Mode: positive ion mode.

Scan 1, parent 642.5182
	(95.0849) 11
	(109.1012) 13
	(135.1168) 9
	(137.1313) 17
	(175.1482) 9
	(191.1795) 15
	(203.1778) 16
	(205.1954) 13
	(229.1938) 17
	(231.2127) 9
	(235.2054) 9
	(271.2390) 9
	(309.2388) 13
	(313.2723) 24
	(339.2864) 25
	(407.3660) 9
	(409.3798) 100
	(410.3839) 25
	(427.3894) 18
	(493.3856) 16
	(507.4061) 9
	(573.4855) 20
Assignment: By mass alone: 137.1313 C10H17+, 109.1012 C8H13+, 95.0849 C7H11+. No formula scored well. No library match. Observed at 16.7 min.

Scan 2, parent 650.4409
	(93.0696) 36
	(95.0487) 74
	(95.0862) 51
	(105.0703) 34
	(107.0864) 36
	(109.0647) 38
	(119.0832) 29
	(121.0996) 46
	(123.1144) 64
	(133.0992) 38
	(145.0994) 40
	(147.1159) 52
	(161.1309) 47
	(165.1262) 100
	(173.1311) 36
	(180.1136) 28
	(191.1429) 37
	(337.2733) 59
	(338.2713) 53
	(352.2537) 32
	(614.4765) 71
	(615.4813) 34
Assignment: Best ion formula, uncertain: C40H60NO6+. Observed at 16.8 min.
Fragment ions: 93.0696: C7H9+; 95.0487: C6H7O+; 109.0647: C7H9O+; 145.0994: C11H13+; 165.1262: C11H17O+; 173.1311: C13H17+; 180.1136: C11H16O2+•; 337.2733: C24H35N+•

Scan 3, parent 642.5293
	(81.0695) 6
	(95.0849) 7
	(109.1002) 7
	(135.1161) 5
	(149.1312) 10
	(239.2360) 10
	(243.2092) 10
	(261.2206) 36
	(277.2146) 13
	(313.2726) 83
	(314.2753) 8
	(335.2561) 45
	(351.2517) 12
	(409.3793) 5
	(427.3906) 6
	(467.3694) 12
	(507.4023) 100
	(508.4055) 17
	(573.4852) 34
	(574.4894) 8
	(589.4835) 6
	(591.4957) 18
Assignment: Best ion formula, uncertain: C37H72NO7+. Observed at 16.8 min.
Fragment ions: 81.0695: C6H9+; 95.0849: C7H11+; 109.1002: C8H13+; 239.2360: C16H31O+; 243.2092: C18H27+; 261.2206: C18H29O+; 277.2146: C18H29O2+; 313.2726: C19H37O3+; 335.2561: C21H35O3+; 351.2517: C21H35O4+; 467.3694: C28H51O5+ loss of C9H21NO2

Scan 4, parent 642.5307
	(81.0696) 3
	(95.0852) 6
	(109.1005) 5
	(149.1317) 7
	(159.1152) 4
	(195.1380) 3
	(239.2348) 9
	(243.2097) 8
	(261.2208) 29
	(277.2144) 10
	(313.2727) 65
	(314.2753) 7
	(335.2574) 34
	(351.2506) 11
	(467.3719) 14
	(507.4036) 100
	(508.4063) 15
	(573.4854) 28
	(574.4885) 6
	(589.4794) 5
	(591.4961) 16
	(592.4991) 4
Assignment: Best ion formula, uncertain: C37H72NO7+. Observed at 16.8 min.

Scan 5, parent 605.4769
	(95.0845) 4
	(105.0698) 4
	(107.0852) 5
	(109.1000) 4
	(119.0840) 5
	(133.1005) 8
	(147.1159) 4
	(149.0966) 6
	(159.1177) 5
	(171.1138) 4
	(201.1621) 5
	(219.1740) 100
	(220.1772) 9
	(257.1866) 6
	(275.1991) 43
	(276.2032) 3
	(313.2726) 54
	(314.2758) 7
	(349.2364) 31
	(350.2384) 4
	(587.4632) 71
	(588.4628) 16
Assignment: Ion formula C37H65O6+; adduct and structure open. Observed at 16.9 min.
Fragment ions: 95.0845: C7H11+; 105.0698: C8H9+; 107.0852: C8H11+; 109.1000: C8H13+; 119.0840: C9H11+; 201.1621: C15H21+; 257.1866: C18H25O+; 275.1991: C18H27O2+; 313.2726: C19H37O3+; 349.2364: C21H33O4+; 587.4632: C37H63O5+ loss of H2O

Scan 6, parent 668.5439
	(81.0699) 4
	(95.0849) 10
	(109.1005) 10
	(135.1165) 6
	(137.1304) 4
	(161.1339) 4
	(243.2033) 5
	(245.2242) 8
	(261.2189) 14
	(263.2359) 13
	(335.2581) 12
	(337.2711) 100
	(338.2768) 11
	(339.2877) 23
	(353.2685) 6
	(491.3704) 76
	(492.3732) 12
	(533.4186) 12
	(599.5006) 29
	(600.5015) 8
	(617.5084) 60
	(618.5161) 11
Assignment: Best ion formula, uncertain: C39H74NO7+. Observed at 16.9 min.

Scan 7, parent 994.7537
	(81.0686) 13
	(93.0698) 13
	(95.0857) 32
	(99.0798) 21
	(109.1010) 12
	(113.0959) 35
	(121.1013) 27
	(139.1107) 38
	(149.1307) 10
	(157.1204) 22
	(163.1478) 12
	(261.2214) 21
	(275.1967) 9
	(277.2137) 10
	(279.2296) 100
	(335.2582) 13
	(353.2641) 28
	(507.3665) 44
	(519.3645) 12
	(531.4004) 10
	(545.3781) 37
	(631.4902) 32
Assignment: By mass alone: 113.0959 C7H13O+, 109.1010 C8H13+, 99.0798 C6H11O+, 93.0698 C7H9+, 81.0686 C6H9+. No formula scored well. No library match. Observed at 16.9 min.

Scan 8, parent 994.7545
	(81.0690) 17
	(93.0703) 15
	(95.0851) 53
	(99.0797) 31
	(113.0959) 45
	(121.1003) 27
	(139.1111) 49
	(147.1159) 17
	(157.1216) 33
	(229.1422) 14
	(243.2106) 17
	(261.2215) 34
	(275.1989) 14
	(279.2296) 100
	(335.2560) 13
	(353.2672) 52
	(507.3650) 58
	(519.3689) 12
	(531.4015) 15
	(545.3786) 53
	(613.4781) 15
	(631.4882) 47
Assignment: By mass alone: 157.1216 C9H17O2+, 139.1111 C9H15O+, 113.0959 C7H13O+, 95.0851 C7H11+, 81.0690 C6H9+. No formula scored well. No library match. Observed at 16.9 min.

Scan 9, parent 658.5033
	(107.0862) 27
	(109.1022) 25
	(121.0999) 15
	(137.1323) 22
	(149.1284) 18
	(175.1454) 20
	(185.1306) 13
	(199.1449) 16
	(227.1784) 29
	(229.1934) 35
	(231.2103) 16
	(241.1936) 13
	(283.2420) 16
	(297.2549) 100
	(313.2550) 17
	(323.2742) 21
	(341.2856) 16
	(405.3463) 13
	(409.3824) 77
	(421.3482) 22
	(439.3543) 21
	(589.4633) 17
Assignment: C40H68NO6+; most likely C40H64O6 as [M+NH4]+. No structure assigned. This scan alone may not settle the call. Observed at 16.9 min.
Fragment ions: 137.1323: C10H17+; 185.1306: C14H17+; 227.1784: C17H23+; 229.1934: C17H25+; 231.2103: C17H27+; 241.1936: C18H25+; 297.2549: C22H33+; 405.3463: C30H45+; 421.3482: C23H49O6+; 439.3543: C30H47O2+; 589.4633: C36H63NO5+•

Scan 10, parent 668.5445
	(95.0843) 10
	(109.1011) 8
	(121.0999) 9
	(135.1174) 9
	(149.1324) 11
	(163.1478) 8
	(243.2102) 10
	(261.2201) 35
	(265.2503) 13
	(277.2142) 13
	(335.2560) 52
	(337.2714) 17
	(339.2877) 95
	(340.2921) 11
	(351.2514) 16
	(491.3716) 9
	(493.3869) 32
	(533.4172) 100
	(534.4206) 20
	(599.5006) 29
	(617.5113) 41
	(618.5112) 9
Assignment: Best ion formula, uncertain: C39H74NO7+. Observed at 16.9 min.
Fragment ions: 95.0843: C7H11+; 109.1011: C8H13+; 163.1478: C12H19+; 243.2102: C18H27+; 261.2201: C18H29O+; 265.2503: C18H33O+; 277.2142: C18H29O2+; 335.2560: C21H35O3+; 337.2714: C21H37O3+; 339.2877: C21H39O3+; 351.2514: C21H35O4+; 493.3869: C30H53O5+ loss of C9H21NO2

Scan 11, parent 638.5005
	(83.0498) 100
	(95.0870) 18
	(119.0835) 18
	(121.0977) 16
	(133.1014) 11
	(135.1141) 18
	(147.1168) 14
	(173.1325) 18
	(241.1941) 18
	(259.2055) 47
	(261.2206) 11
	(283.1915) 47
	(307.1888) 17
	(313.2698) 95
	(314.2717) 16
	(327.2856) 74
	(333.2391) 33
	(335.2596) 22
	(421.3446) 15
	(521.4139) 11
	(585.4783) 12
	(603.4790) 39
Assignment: No formula scored well. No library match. Observed at 17.0 min.

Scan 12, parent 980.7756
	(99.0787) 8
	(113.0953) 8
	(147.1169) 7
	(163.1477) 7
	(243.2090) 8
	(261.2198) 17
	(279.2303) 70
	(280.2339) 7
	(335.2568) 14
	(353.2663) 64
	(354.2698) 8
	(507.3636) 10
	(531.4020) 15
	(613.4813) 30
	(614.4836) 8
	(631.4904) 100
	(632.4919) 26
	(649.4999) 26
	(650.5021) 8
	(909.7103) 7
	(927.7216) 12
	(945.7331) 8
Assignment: By mass alone: 163.1477 C12H19+, 113.0953 C7H13O+. No formula scored well. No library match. Observed at 17.0 min.

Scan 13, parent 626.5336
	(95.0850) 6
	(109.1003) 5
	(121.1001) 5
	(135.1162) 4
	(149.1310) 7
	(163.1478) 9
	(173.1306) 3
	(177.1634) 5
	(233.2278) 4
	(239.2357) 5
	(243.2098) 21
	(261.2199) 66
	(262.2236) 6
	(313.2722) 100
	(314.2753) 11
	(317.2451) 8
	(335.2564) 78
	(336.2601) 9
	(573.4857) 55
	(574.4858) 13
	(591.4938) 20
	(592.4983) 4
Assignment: Best ion formula, uncertain: C37H72NO6+. Observed at 17.0 min.
Fragment ions: 95.0850: C7H11+; 109.1003: C8H13+; 163.1478: C12H19+; 177.1634: C13H21+; 239.2357: C16H31O+; 243.2098: C18H27+; 261.2199: C18H29O+; 313.2722: C19H37O3+; 317.2451: C21H33O2+; 335.2564: C21H35O3+; 573.4857: C37H65O4+ loss of 2 H2O + NH3; 591.4938: C37H67O5+ loss of H2O + NH3

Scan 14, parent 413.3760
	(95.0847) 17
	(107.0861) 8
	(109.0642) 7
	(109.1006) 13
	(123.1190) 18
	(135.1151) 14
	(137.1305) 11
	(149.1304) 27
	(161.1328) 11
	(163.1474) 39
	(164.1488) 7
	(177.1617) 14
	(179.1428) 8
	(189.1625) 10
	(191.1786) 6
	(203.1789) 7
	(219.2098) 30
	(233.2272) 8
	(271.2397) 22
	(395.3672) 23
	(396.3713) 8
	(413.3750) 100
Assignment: C29H49O+; most likely C29H48O as [M+H]+. No structure assigned. Observed at 17.1 min.
Chance of each structure for C29H48O [M+H]+: 6% 24-Methylenelophenol, C=C(CCC(C)C1CCC2C3=CCC4C(C)C(O)CCC4(C)C3CCC21C)C(C)C; 4% 14alpha-methylfecosterol, C=C(CCC(C)C1CCC2(C)C3=C(CCC12C)C1(C)CCC(O)CC1CC3)C(C)C; 90% not listed
Fragment ions: 95.0847: C7H11+; 109.0642: C7H9O+; 109.1006: C8H13+; 137.1305: C10H17+; 163.1474: C12H19+; 177.1617: C13H21+; 189.1625: C14H21+; 191.1786: C14H23+; 203.1789: C15H23+; 219.2098: C16H27+ loss of C13H22O; 271.2397: C20H31+ loss of C9H18O; 413.3750: C29H49O+ (precursor)

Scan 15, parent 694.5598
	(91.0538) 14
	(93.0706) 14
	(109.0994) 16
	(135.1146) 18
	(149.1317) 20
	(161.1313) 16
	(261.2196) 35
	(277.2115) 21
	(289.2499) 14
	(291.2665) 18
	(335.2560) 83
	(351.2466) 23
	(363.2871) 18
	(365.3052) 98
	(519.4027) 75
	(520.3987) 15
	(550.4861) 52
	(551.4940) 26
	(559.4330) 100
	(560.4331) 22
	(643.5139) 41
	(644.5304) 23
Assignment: By mass alone: 91.0538 C7H7+. No formula scored well. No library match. Observed at 17.2 min.

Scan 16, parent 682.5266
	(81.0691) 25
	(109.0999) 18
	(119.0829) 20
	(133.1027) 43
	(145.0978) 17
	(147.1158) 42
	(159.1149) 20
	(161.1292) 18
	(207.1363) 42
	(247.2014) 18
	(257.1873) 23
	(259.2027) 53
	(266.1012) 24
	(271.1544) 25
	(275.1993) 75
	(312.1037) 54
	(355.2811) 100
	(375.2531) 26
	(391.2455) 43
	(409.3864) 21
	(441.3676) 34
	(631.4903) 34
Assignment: By mass alone: 159.1149 C12H15+, 109.0999 C8H13+, 81.0691 C6H9+. No formula scored well. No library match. Observed at 17.2 min.

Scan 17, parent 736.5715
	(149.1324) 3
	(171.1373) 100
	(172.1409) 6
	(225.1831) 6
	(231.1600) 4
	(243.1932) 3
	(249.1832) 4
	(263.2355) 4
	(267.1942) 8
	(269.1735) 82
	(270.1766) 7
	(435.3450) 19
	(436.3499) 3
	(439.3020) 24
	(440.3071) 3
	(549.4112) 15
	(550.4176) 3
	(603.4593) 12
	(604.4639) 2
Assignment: Best ion formula, uncertain: C43H78NO8+. Observed at 17.2 min.
Fragment ions: 171.1373: C10H19O2+; 225.1831: C14H25O2+; 263.2355: C18H31O+; 267.1942: C16H27O3+; 269.1735: C15H25O4+; 435.3450: C27H47O4+; 439.3020: C25H43O6+; 549.4112: C33H57O6+ loss of C10H21NO2; 603.4593: C37H63O6+ loss of C6H15NO2

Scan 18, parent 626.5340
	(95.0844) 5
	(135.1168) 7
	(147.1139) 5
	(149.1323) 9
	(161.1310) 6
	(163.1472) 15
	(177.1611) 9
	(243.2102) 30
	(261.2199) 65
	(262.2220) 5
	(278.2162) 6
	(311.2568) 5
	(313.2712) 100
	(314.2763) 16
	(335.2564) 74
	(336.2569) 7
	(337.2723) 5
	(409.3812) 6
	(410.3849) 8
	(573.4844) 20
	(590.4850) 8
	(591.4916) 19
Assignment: Best ion formula, uncertain: C37H72NO6+. Observed at 17.2 min.
Fragment ions: 95.0844: C7H11+; 163.1472: C12H19+; 243.2102: C18H27+; 261.2199: C18H29O+; 311.2568: C19H35O3+; 313.2712: C19H37O3+; 335.2564: C21H35O3+; 337.2723: C21H37O3+; 573.4844: C37H65O4+ loss of 2 H2O + NH3; 591.4916: C37H67O5+ loss of H2O + NH3

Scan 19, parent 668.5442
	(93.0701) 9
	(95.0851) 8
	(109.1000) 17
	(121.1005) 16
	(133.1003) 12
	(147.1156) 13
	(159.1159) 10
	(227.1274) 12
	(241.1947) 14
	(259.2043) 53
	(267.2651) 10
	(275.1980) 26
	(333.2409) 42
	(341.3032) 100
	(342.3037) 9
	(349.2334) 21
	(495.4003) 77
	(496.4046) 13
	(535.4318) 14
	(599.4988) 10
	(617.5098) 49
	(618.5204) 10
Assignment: Best ion formula, uncertain: C39H74NO7+. Observed at 17.3 min.
Fragment ions: 93.0701: C7H9+; 95.0851: C7H11+; 109.1000: C8H13+; 159.1159: C12H15+; 227.1274: C15H17NO+•; 259.2043: C18H27O+; 267.2651: C18H35O+; 275.1980: C18H27O2+; 333.2409: C21H33O3+; 341.3032: C21H41O3+; 349.2334: C21H33O4+; 495.4003: C30H55O5+ loss of C9H19NO2; 535.4318: C33H59O5+ loss of C6H15NO2

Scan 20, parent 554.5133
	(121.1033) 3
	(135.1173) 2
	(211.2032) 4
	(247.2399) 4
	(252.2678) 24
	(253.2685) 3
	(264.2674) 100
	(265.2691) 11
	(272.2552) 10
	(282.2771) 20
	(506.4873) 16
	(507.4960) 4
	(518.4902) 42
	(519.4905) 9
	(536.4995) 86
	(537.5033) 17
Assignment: A weak lead: Cer 34:1;O3, C34H67NO4, [M+H]+. Observed at 17.4 min.
Fragment ions: 252.2678: C17H34N+; 264.2674: C18H34N+; 272.2552: C16H34NO2+; 282.2771: C18H36NO+; 506.4873: C33H64NO2+ loss of CH4O2; 518.4902: C34H64NO2+ loss of 2 H2O; 536.4995: C34H66NO3+ loss of H2O

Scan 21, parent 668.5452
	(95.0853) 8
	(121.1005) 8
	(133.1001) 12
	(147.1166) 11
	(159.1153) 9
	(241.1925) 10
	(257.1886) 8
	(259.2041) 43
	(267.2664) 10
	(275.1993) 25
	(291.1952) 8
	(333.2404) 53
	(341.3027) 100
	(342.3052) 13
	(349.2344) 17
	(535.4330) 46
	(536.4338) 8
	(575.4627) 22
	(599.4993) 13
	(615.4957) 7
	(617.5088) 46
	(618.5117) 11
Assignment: Best ion formula, uncertain: C39H74NO7+. Observed at 17.4 min.
Fragment ions: 95.0853: C7H11+; 159.1153: C12H15+; 241.1925: C18H25+; 257.1886: C18H25O+; 259.2041: C18H27O+; 267.2664: C18H35O+; 275.1993: C18H27O2+; 333.2404: C21H33O3+; 341.3027: C21H41O3+; 349.2344: C21H33O4+; 535.4330: C33H59O5+ loss of C6H15NO2; 575.4627: C36H63O5+ loss of C3H11NO2; 615.4957: C39H67O5+ loss of 2 H2O + NH3

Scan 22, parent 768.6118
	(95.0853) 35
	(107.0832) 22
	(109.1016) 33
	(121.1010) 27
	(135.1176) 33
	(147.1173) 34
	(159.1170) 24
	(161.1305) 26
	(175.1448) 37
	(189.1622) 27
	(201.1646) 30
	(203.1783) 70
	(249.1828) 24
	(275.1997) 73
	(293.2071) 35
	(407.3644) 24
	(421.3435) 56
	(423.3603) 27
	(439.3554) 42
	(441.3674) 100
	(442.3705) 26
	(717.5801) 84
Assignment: C48H82NO6+; most likely C48H78O6 as [M+NH4]+. No structure assigned. Observed at 17.4 min.
Fragment ions: 95.0853: C7H11+; 189.1622: C14H21+; 203.1783: C15H23+; 249.1828: C16H25O2+; 275.1997: C18H27O2+; 407.3644: C30H47+; 421.3435: C30H45O+; 423.3603: C30H47O+; 439.3554: C30H47O2+; 441.3674: C30H49O2+

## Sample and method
Source: Euphorbia lagascae
Instrument: maXis
Preparation in this study: Frozen whole plants ground, extracted with ethyl acetate then acetonitrile under sonication, redissolved at 10 mg/ml in methanol/acetonitrile 3:7 with ammonium formate; qTOF maXis II, ESI positive, reverse phase C18.
Extract: ethyl acetate then acetonitrile
Setting: botanical garden greenhouse
Method: LC-MS/MS reverse phase C18, ESI positive, qTOF maXis II
Material: whole plant, pooled specimens
Dataset: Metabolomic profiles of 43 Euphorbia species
Keywords: Euphorbia, LC-MS
Repository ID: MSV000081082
